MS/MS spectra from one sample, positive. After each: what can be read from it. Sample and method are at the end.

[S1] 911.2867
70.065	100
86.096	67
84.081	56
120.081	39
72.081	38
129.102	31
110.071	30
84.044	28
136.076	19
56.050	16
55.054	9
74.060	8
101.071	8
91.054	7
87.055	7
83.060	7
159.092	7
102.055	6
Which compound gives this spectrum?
Fragments with one fitting formula: 159.092 C10H11N2+, 110.071 C5H8N3+, 102.055 C4H8NO2+, 101.071 C4H9N2O+, 91.054 C7H7+, 87.055 C3H7N2O+, 86.096 C5H12N+, 84.081 C5H10N+, 84.044 C4H6NO+, 83.060 C4H7N2+, 74.060 C3H8NO+, 72.081 C4H10N+, 70.065 C4H8N+, 56.050 C3H6N+, 55.054 C4H7+. Observed at 5.3 min.

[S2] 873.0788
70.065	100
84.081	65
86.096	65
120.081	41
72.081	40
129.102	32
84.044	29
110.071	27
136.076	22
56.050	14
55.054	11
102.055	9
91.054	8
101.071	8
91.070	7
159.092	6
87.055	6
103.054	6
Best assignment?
Fragments with one fitting formula: 159.092 C10H11N2+, 110.071 C5H8N3+, 103.054 C8H7+, 102.055 C4H8NO2+, 101.071 C4H9N2O+, 91.054 C7H7+, 87.055 C3H7N2O+, 86.096 C5H12N+, 84.081 C5H10N+, 84.044 C4H6NO+, 72.081 C4H10N+, 70.065 C4H8N+, 56.050 C3H6N+, 55.054 C4H7+. Observed at 5.4 min.

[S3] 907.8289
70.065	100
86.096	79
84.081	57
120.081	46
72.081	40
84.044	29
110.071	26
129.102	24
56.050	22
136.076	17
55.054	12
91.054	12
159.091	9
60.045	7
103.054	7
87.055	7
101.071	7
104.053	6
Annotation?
Fragments with one fitting formula: 159.091 C10H11N2+, 110.071 C5H8N3+, 103.054 C8H7+, 101.071 C4H9N2O+, 91.054 C7H7+, 87.055 C3H7N2O+, 86.096 C5H12N+, 84.081 C5H10N+, 84.044 C4H6NO+, 72.081 C4H10N+, 70.065 C4H8N+, 60.045 C2H6NO+, 56.050 C3H6N+, 55.054 C4H7+. Observed at 5.3 min.

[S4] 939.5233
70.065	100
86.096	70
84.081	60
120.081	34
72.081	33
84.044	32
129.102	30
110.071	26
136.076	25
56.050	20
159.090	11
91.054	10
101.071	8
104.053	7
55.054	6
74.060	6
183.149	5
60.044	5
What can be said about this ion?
Fragments with one fitting formula: 110.071 C5H8N3+, 101.071 C4H9N2O+, 91.054 C7H7+, 86.096 C5H12N+, 84.081 C5H10N+, 84.044 C4H6NO+, 74.060 C3H8NO+, 72.081 C4H10N+, 70.065 C4H8N+, 56.050 C3H6N+, 55.054 C4H7+. Observed at 5.4 min.

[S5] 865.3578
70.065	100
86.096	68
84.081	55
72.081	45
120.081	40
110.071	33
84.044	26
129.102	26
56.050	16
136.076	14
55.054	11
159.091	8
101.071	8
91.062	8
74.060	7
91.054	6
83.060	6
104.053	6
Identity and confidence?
Fragments with one fitting formula: 159.091 C10H11N2+, 110.071 C5H8N3+, 101.071 C4H9N2O+, 91.054 C7H7+, 86.096 C5H12N+, 84.081 C5H10N+, 84.044 C4H6NO+, 83.060 C4H7N2+, 74.060 C3H8NO+, 72.081 C4H10N+, 70.065 C4H8N+, 56.050 C3H6N+, 55.054 C4H7+. Observed at 5.4 min.

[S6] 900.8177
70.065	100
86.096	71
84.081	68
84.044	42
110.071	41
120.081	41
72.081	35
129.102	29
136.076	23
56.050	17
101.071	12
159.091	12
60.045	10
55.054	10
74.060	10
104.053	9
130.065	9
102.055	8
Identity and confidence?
Fragments with one fitting formula: 159.091 C10H11N2+, 130.065 C9H8N+, 110.071 C5H8N3+, 102.055 C4H8NO2+, 101.071 C4H9N2O+, 86.096 C5H12N+, 84.081 C5H10N+, 84.044 C4H6NO+, 74.060 C3H8NO+, 72.081 C4H10N+, 70.065 C4H8N+, 60.045 C2H6NO+, 56.050 C3H6N+, 55.054 C4H7+. Observed at 5.4 min.

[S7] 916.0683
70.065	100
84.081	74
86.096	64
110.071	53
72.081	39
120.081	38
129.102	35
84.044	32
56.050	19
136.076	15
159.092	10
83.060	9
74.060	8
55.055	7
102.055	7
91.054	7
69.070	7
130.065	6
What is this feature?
Fragments with one fitting formula: 159.092 C10H11N2+, 130.065 C9H8N+, 110.071 C5H8N3+, 102.055 C4H8NO2+, 91.054 C7H7+, 86.096 C5H12N+, 84.081 C5H10N+, 84.044 C4H6NO+, 83.060 C4H7N2+, 74.060 C3H8NO+, 72.081 C4H10N+, 70.065 C4H8N+, 69.070 C5H9+, 56.050 C3H6N+, 55.055 C4H7+. Observed at 5.3 min.

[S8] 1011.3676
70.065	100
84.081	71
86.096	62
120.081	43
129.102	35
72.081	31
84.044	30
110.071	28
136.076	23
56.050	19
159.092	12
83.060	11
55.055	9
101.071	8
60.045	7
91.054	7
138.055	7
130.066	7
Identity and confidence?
Fragments with one fitting formula: 159.092 C10H11N2+, 138.055 C7H8NO2+, 110.071 C5H8N3+, 101.071 C4H9N2O+, 91.054 C7H7+, 86.096 C5H12N+, 84.081 C5H10N+, 84.044 C4H6NO+, 83.060 C4H7N2+, 72.081 C4H10N+, 70.065 C4H8N+, 60.045 C2H6NO+, 56.050 C3H6N+, 55.055 C4H7+. Observed at 5.3 min.

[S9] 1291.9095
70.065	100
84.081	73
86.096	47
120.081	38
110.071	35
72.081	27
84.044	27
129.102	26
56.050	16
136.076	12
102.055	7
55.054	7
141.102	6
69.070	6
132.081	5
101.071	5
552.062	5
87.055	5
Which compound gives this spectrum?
Fragments with one fitting formula: 141.102 C7H13N2O+, 110.071 C5H8N3+, 102.055 C4H8NO2+, 101.071 C4H9N2O+, 86.096 C5H12N+, 84.081 C5H10N+, 84.044 C4H6NO+, 72.081 C4H10N+, 70.065 C4H8N+, 69.070 C5H9+, 56.050 C3H6N+, 55.054 C4H7+. Observed at 5.5 min.

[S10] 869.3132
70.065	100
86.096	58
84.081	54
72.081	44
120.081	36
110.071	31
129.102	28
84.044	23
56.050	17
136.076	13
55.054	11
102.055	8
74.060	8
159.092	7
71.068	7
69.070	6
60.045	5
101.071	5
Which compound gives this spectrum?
Fragments with one fitting formula: 159.092 C10H11N2+, 110.071 C5H8N3+, 102.055 C4H8NO2+, 86.096 C5H12N+, 84.081 C5H10N+, 84.044 C4H6NO+, 74.060 C3H8NO+, 72.081 C4H10N+, 70.065 C4H8N+, 69.070 C5H9+, 56.050 C3H6N+, 55.054 C4H7+. Observed at 5.4 min.

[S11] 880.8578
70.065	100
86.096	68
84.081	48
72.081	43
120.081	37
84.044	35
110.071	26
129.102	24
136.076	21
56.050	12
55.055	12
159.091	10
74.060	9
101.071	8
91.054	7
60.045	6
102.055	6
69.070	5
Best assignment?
Fragments with one fitting formula: 159.091 C10H11N2+, 110.071 C5H8N3+, 102.055 C4H8NO2+, 101.071 C4H9N2O+, 91.054 C7H7+, 86.096 C5H12N+, 84.081 C5H10N+, 84.044 C4H6NO+, 74.060 C3H8NO+, 72.081 C4H10N+, 70.065 C4H8N+, 69.070 C5H9+, 60.045 C2H6NO+, 56.050 C3H6N+, 55.055 C4H7+. Observed at 5.3 min.

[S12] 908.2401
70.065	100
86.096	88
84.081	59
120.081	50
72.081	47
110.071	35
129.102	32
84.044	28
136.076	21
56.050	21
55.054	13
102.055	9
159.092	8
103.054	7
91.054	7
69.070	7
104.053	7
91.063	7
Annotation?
Fragments with one fitting formula: 159.092 C10H11N2+, 110.071 C5H8N3+, 103.054 C8H7+, 102.055 C4H8NO2+, 91.054 C7H7+, 86.096 C5H12N+, 84.081 C5H10N+, 84.044 C4H6NO+, 72.081 C4H10N+, 70.065 C4H8N+, 69.070 C5H9+, 56.050 C3H6N+, 55.054 C4H7+. Observed at 5.3 min.

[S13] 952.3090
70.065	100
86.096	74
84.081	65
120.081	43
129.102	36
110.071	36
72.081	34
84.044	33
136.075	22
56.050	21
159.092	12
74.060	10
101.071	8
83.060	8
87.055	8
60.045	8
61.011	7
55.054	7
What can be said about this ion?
Fragments with one fitting formula: 159.092 C10H11N2+, 110.071 C5H8N3+, 101.071 C4H9N2O+, 87.055 C3H7N2O+, 86.096 C5H12N+, 84.081 C5H10N+, 84.044 C4H6NO+, 83.060 C4H7N2+, 74.060 C3H8NO+, 72.081 C4H10N+, 70.065 C4H8N+, 60.045 C2H6NO+, 56.050 C3H6N+, 55.054 C4H7+. Observed at 5.3 min.

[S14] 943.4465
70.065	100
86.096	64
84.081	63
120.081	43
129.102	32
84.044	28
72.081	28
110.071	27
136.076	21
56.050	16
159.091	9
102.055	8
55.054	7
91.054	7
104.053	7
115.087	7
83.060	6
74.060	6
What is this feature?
Fragments with one fitting formula: 159.091 C10H11N2+, 115.087 C5H11N2O+, 110.071 C5H8N3+, 102.055 C4H8NO2+, 91.054 C7H7+, 86.096 C5H12N+, 84.081 C5H10N+, 84.044 C4H6NO+, 83.060 C4H7N2+, 74.060 C3H8NO+, 72.081 C4H10N+, 70.065 C4H8N+, 56.050 C3H6N+, 55.054 C4H7+. Observed at 5.4 min.

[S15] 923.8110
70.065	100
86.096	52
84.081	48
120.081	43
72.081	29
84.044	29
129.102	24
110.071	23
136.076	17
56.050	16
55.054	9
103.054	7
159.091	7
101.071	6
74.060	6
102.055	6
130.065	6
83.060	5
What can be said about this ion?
Fragments with one fitting formula: 159.091 C10H11N2+, 130.065 C9H8N+, 110.071 C5H8N3+, 103.054 C8H7+, 102.055 C4H8NO2+, 101.071 C4H9N2O+, 86.096 C5H12N+, 84.081 C5H10N+, 84.044 C4H6NO+, 83.060 C4H7N2+, 74.060 C3H8NO+, 72.081 C4H10N+, 70.065 C4H8N+, 56.050 C3H6N+, 55.054 C4H7+. Observed at 5.4 min.

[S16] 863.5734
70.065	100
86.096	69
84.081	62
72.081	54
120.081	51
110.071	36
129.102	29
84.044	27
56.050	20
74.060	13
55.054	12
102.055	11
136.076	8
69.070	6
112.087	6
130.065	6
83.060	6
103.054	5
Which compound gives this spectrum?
Fragments with one fitting formula: 130.065 C9H8N+, 112.087 C5H10N3+, 110.071 C5H8N3+, 103.054 C8H7+, 102.055 C4H8NO2+, 86.096 C5H12N+, 84.081 C5H10N+, 84.044 C4H6NO+, 83.060 C4H7N2+, 74.060 C3H8NO+, 72.081 C4H10N+, 70.065 C4H8N+, 69.070 C5H9+, 56.050 C3H6N+, 55.054 C4H7+. Observed at 5.4 min.

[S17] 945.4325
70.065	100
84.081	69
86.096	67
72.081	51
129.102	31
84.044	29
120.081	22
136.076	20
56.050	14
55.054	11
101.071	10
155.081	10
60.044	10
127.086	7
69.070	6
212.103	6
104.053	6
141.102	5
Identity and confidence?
Fragments with one fitting formula: 155.081 C7H11N2O2+, 141.102 C7H13N2O+, 127.086 C6H11N2O+, 101.071 C4H9N2O+, 86.096 C5H12N+, 84.081 C5H10N+, 84.044 C4H6NO+, 72.081 C4H10N+, 70.065 C4H8N+, 69.070 C5H9+, 60.044 C2H6NO+, 56.050 C3H6N+, 55.054 C4H7+. Observed at 5.4 min.

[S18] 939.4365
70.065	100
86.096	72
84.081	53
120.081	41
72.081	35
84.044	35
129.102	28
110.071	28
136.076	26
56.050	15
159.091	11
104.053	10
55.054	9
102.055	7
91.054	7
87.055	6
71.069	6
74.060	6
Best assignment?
Fragments with one fitting formula: 159.091 C10H11N2+, 110.071 C5H8N3+, 102.055 C4H8NO2+, 91.054 C7H7+, 87.055 C3H7N2O+, 86.096 C5H12N+, 84.081 C5H10N+, 84.044 C4H6NO+, 74.060 C3H8NO+, 72.081 C4H10N+, 70.065 C4H8N+, 56.050 C3H6N+, 55.054 C4H7+. Observed at 5.3 min.

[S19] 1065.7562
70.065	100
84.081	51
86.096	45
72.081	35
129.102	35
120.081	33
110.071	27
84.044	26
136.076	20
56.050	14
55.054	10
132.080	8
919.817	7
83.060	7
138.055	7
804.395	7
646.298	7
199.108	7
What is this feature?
Fragments with one fitting formula: 138.055 C7H8NO2+, 132.080 C9H10N+, 110.071 C5H8N3+, 86.096 C5H12N+, 84.081 C5H10N+, 84.044 C4H6NO+, 83.060 C4H7N2+, 72.081 C4H10N+, 70.065 C4H8N+, 56.050 C3H6N+, 55.054 C4H7+. Observed at 5.4 min.

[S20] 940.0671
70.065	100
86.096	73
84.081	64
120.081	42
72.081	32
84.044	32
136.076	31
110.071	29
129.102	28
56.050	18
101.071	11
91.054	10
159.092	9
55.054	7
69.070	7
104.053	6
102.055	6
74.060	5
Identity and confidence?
Fragments with one fitting formula: 159.092 C10H11N2+, 110.071 C5H8N3+, 102.055 C4H8NO2+, 101.071 C4H9N2O+, 91.054 C7H7+, 86.096 C5H12N+, 84.081 C5H10N+, 84.044 C4H6NO+, 74.060 C3H8NO+, 72.081 C4H10N+, 70.065 C4H8N+, 69.070 C5H9+, 56.050 C3H6N+, 55.054 C4H7+. Observed at 5.3 min.

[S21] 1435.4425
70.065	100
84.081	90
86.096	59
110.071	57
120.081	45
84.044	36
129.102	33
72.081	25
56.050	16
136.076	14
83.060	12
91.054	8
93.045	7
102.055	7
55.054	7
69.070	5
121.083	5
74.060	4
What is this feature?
Fragments with one fitting formula: 110.071 C5H8N3+, 102.055 C4H8NO2+, 93.045 C5H5N2+, 91.054 C7H7+, 86.096 C5H12N+, 84.081 C5H10N+, 84.044 C4H6NO+, 83.060 C4H7N2+, 72.081 C4H10N+, 70.065 C4H8N+, 69.070 C5H9+, 56.050 C3H6N+, 55.054 C4H7+. Observed at 5.4 min.

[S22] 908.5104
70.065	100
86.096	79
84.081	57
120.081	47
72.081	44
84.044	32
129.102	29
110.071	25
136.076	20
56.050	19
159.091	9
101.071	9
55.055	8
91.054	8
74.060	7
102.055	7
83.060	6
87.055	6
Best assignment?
Fragments with one fitting formula: 159.091 C10H11N2+, 110.071 C5H8N3+, 102.055 C4H8NO2+, 101.071 C4H9N2O+, 91.054 C7H7+, 87.055 C3H7N2O+, 86.096 C5H12N+, 84.081 C5H10N+, 84.044 C4H6NO+, 83.060 C4H7N2+, 74.060 C3H8NO+, 72.081 C4H10N+, 70.065 C4H8N+, 56.050 C3H6N+, 55.055 C4H7+. Observed at 5.3 min.

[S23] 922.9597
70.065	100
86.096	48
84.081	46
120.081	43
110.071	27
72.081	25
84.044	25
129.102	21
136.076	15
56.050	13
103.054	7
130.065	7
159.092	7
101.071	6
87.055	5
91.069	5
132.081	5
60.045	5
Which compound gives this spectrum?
Fragments with one fitting formula: 159.092 C10H11N2+, 132.081 C9H10N+, 130.065 C9H8N+, 110.071 C5H8N3+, 103.054 C8H7+, 101.071 C4H9N2O+, 87.055 C3H7N2O+, 86.096 C5H12N+, 84.081 C5H10N+, 84.044 C4H6NO+, 72.081 C4H10N+, 70.065 C4H8N+, 60.045 C2H6NO+, 56.050 C3H6N+. Observed at 5.4 min.

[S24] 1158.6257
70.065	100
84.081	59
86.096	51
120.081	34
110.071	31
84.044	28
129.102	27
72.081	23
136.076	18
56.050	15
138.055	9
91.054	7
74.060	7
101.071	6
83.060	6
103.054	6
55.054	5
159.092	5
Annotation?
Fragments with one fitting formula: 159.092 C10H11N2+, 138.055 C7H8NO2+, 110.071 C5H8N3+, 103.054 C8H7+, 101.071 C4H9N2O+, 91.054 C7H7+, 86.096 C5H12N+, 84.081 C5H10N+, 84.044 C4H6NO+, 83.060 C4H7N2+, 74.060 C3H8NO+, 72.081 C4H10N+, 70.065 C4H8N+, 56.050 C3H6N+, 55.054 C4H7+. Observed at 5.3 min.

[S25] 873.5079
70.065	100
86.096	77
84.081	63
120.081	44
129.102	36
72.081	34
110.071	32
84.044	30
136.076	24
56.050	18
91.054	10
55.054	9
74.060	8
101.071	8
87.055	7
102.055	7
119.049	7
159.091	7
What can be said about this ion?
Fragments with one fitting formula: 159.091 C10H11N2+, 110.071 C5H8N3+, 102.055 C4H8NO2+, 101.071 C4H9N2O+, 91.054 C7H7+, 87.055 C3H7N2O+, 86.096 C5H12N+, 84.081 C5H10N+, 84.044 C4H6NO+, 74.060 C3H8NO+, 72.081 C4H10N+, 70.065 C4H8N+, 56.050 C3H6N+, 55.054 C4H7+. Observed at 5.3 min.

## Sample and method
Organism or sample type: Mus musculus
Acquired on: Q Exactive
Preparation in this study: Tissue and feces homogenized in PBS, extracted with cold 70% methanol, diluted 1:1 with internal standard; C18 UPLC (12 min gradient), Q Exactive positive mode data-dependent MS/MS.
Material: liver
Extract: 70% methanol
Data set: BAAT knockout mouse metabolome
